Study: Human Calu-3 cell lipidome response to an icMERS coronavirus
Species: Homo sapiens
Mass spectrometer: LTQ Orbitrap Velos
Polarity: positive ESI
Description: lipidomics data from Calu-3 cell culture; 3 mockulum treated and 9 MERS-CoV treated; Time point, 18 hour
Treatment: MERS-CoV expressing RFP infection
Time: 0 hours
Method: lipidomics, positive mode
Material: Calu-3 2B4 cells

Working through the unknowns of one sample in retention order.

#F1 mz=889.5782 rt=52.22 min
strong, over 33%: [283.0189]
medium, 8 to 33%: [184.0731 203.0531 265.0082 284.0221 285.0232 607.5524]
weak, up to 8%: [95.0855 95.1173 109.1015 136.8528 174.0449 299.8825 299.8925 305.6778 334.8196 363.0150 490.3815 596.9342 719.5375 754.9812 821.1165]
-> Ion formula probably C47H86O13P+. This scan alone may not settle the call.

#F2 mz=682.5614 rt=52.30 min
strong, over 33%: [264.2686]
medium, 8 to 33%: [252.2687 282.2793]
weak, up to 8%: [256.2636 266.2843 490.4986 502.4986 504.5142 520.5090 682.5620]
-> Likely the lipid HexCer 34:1;O2 (C40H77NO8, [M+H-H2O]+). Confidence 0.81.
Assigned peaks: 252.2687 C17H34N+; 264.2686 C18H34N+; 282.2793 C18H36NO+; 504.5142 C34H66NO+; 682.5620 C40H76NO7+ (precursor)

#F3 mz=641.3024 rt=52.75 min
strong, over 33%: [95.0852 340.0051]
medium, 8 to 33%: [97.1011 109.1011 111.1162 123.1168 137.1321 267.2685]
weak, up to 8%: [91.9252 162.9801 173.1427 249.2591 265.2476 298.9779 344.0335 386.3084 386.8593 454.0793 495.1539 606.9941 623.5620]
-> Low-mass fragments fit 137.1321 C10H17+, 123.1168 C9H15+, 111.1162 C8H15+, 109.1011 C8H13+, 97.1011 C7H13+, 95.0852 C7H11+.

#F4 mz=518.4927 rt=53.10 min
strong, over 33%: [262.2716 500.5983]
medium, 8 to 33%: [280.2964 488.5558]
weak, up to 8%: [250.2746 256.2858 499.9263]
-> Composition C34H64NO2+; not identified further. This scan alone may not settle the call. Some main peaks are unassigned, so the spectrum may be mixed.

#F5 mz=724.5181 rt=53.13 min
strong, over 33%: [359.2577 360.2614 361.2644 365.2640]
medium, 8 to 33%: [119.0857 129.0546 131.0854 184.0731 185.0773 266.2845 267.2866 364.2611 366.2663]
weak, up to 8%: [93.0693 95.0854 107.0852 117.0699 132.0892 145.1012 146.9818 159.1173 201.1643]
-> Ion formula probably C41H73NO7P+. What was isolated is the M+2 isotope of that ion. Confidence 0.82.

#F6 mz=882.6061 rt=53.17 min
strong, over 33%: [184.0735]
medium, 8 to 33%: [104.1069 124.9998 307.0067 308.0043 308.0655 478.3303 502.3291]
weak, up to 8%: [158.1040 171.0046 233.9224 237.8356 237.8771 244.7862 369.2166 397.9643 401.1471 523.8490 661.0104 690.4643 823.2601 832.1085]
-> Ion formula probably C45H89NO13P+. Another ion of the same compound would help confirm this. Confidence 0.65.
Assigned peaks: 124.9998 C2H6O4P+; 171.0046 C3H8O6P+; 184.0735 C5H15NO4P+; 307.0067 C6H12O12P+; 308.0655 C11H17O8P+•; 502.3291 C26H49NO6P+

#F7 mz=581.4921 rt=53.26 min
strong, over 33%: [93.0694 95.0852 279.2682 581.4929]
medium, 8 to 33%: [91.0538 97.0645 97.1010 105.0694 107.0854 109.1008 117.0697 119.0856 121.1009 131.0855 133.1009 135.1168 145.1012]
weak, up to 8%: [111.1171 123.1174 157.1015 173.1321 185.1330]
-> Ion formula probably C39H65O3+.
Assigned peaks: 91.0538 C7H7+; 93.0694 C7H9+; 95.0852 C7H11+; 97.0645 C6H9O+; 97.1010 C7H13+; 105.0694 C8H9+; 107.0854 C8H11+; 109.1008 C8H13+; 111.1171 C8H15+; 117.0697 C9H9+; 119.0856 C9H11+; 121.1009 C9H13+; 123.1174 C9H15+; 131.0855 C10H11+; 133.1009 C10H13+; 135.1168 C10H15+; 145.1012 C11H13+; 157.1015 C12H13+; 173.1321 C13H17+; 185.1330 C14H17+; 279.2682 C19H35O+; 581.4929 C39H65O3+ (precursor)

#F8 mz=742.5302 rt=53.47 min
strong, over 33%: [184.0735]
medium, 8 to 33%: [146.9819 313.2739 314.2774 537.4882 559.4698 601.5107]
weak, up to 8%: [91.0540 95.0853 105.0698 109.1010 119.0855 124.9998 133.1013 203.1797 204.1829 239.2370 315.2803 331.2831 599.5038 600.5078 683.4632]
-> Mass differences fit C2H8NO4P to 601.5107. Low-mass fragments fit 95.0853 C7H11+.

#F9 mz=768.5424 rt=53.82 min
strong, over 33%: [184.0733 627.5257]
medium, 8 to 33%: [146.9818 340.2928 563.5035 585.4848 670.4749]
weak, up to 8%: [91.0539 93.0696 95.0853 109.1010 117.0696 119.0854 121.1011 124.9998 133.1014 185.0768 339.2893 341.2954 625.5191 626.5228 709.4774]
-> Ion formula probably C43H77NO8P+. What was isolated is the M+2 isotope of that ion. Confidence 0.62.

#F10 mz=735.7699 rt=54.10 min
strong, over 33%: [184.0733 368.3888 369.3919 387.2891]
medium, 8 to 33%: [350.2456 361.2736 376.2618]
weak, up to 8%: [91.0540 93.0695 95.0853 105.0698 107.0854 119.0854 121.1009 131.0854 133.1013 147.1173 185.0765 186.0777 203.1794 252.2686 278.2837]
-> The ion at 368.3888 would be the monomer if this is a proton-bound dimer. Low-mass fragments fit 133.1013 C10H13+, 119.0854 C9H11+, 95.0853 C7H11+, 93.0695 C7H9+, 91.0540 C7H7+.

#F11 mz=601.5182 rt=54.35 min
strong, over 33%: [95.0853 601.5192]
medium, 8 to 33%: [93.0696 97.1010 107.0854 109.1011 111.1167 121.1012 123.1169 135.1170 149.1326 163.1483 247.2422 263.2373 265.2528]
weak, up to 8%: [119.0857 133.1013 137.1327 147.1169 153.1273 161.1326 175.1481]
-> Ion C39H69O4+, likely [M+H-H2O]+ of C39H70O5; structure open. Confidence 0.84.
Assigned peaks: 93.0696 C7H9+; 95.0853 C7H11+; 97.1010 C7H13+; 107.0854 C8H11+; 109.1011 C8H13+; 111.1167 C8H15+; 119.0857 C9H11+; 121.1012 C9H13+; 123.1169 C9H15+; 133.1013 C10H13+; 135.1170 C10H15+; 137.1327 C10H17+; 147.1169 C11H15+; 149.1326 C11H17+; 153.1273 C10H17O+; 161.1326 C12H17+; 163.1483 C12H19+; 175.1481 C13H19+; 247.2422 C18H31+; 263.2373 C18H31O+; 265.2528 C18H33O+; 601.5192 C39H69O4+ (precursor)

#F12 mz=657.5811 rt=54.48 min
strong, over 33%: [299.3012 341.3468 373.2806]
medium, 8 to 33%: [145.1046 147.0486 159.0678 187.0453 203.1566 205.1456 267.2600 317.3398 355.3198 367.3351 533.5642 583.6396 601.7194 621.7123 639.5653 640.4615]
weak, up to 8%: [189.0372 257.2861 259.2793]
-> Composition C43H77O4+; not identified further. This scan alone may not settle the call.

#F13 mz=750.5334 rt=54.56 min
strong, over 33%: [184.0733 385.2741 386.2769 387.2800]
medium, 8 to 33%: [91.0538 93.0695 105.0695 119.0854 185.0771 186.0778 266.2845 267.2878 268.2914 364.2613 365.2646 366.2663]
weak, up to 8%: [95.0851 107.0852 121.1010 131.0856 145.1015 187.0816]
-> Low-mass fragments fit 145.1015 C11H13+, 131.0856 C10H11+, 121.1010 C9H13+, 119.0854 C9H11+, 107.0852 C8H11+, 105.0695 C8H9+, 95.0851 C7H11+, 93.0695 C7H9+, 91.0538 C7H7+.

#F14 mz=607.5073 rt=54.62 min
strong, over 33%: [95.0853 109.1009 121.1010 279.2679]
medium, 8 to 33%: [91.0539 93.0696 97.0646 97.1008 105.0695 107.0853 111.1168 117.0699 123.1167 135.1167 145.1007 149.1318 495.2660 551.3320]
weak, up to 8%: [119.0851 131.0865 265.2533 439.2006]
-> Ion formula probably C41H67O3+.
Assigned peaks: 91.0539 C7H7+; 93.0696 C7H9+; 95.0853 C7H11+; 97.0646 C6H9O+; 97.1008 C7H13+; 105.0695 C8H9+; 107.0853 C8H11+; 109.1009 C8H13+; 111.1168 C8H15+; 117.0699 C9H9+; 119.0851 C9H11+; 121.1010 C9H13+; 123.1167 C9H15+; 135.1167 C10H15+; 145.1007 C11H13+; 149.1318 C11H17+; 265.2533 C18H33O+; 279.2679 C19H35O+

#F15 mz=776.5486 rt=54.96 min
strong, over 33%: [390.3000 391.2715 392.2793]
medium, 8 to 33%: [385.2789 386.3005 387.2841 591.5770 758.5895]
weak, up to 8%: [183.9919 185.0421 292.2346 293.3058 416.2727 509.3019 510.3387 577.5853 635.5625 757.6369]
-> Ion formula probably C45H77NO7P+. What was isolated is the M+2 isotope of that ion. Confidence 0.75.

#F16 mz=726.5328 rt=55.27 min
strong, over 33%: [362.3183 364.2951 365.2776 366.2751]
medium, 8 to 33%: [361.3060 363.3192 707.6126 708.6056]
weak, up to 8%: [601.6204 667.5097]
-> Ion formula probably C41H75NO7P+. What was isolated is the M+2 isotope of that ion.

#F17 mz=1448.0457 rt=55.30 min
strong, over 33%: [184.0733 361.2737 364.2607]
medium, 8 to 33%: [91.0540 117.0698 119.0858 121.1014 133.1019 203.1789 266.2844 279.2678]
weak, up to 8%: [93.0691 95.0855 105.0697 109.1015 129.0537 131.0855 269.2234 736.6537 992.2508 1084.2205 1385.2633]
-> A weak lead: PE O-36:5, C41H74NO7P, [2M+H]+. Another ion of the same compound would help confirm this. Confidence 0.51.
Assigned peaks: 91.0540 C7H7+; 93.0691 C7H9+; 95.0855 C7H11+; 105.0697 C8H9+; 109.1015 C8H13+; 117.0698 C9H9+; 119.0858 C9H11+; 121.1014 C9H13+; 129.0537 C6H9O3+; 131.0855 C10H11+; 133.1019 C10H13+; 184.0733 C5H15NO4P+; 203.1789 C15H23+; 266.2844 C18H36N+; 279.2678 C19H35O+; 361.2737 C23H37O3+; 364.2607 C18H39NO4P+

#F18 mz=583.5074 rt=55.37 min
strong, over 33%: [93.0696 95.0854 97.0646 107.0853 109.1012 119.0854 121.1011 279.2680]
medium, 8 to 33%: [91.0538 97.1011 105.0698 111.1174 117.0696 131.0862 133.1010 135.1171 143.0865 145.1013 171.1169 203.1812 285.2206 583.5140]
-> Ion formula probably C39H67O3+. Confidence 0.51.
Assigned peaks: 91.0538 C7H7+; 93.0696 C7H9+; 95.0854 C7H11+; 97.0646 C6H9O+; 97.1011 C7H13+; 105.0698 C8H9+; 107.0853 C8H11+; 109.1012 C8H13+; 111.1174 C8H15+; 117.0696 C9H9+; 119.0854 C9H11+; 121.1011 C9H13+; 131.0862 C10H11+; 133.1010 C10H13+; 135.1171 C10H15+; 145.1013 C11H13+; 171.1169 C13H15+; 279.2680 C19H35O+; 285.2206 C20H29O+; 583.5140 C39H67O3+ (precursor)

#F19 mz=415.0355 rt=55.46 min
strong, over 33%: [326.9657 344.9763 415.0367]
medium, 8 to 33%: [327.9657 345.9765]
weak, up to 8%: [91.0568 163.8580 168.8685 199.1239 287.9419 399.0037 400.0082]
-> Likely inorganic or metal-containing ion. Confidence 0.80.

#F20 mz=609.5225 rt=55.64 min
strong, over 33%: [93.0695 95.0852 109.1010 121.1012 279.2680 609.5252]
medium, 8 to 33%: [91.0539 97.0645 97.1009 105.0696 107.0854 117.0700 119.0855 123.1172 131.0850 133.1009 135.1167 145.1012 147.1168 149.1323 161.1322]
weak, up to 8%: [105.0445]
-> Formula candidates: C41H69O3+ (score 0.85, explains 100%). The first would be C41H68O3 as [M+H]+. Assuming C41H69O3+: fragments: 279.2680 C19H35O+, 161.1322 C12H17+, 149.1323 C11H17+, 147.1168 C11H15+, 145.1012 C11H13+, 135.1167 C10H15+, 133.1009 C10H13+, 131.0850 C10H11+, 123.1172 C9H15+, 121.1012 C9H13+, 119.0855 C9H11+, 117.0700 C9H9+, 109.1010 C8H13+, 107.0854 C8H11+, 105.0696 C8H9+, 97.1009 C7H13+, 97.0645 C6H9O+, 95.0852 C7H11+, 93.0695 C7H9+, 91.0539 C7H7+.

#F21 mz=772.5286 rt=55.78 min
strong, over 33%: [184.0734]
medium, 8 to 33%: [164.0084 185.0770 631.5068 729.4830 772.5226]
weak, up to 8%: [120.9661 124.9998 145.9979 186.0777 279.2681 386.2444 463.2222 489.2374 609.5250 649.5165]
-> Ion formula probably C43H76NNaO7P+. Class: Glycerophospholipids. Confidence 0.76.
Assigned peaks: 164.0084 C2H8NNaO4P+; 609.5250 C41H69O3+; 729.4830 C41H71NaO7P+ (C2H5N lost); 772.5226 C43H76NNaO7P+ (precursor)

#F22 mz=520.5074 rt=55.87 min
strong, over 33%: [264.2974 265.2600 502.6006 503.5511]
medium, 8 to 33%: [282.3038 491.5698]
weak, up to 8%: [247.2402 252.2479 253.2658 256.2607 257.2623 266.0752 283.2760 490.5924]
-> Composition C34H66NO2+; not identified further. This scan alone may not settle the call. Some main peaks are unassigned, so the spectrum may be mixed.
